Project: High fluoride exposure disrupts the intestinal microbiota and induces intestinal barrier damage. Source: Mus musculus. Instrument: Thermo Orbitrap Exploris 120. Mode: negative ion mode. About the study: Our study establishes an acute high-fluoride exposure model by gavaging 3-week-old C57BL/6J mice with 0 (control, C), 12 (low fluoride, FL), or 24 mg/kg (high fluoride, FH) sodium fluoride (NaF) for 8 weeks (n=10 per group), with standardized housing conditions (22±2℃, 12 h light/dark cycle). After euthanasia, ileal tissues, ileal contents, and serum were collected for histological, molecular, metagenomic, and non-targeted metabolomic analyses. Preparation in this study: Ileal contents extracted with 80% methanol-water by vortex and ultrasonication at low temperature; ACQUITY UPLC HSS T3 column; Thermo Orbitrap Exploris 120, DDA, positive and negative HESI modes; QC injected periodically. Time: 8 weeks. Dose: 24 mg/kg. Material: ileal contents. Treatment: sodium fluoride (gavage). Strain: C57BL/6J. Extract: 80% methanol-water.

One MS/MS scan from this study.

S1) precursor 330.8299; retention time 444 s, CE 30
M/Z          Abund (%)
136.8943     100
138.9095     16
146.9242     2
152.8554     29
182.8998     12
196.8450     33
Likely inorganic or metal-containing ion. Confidence 0.80.
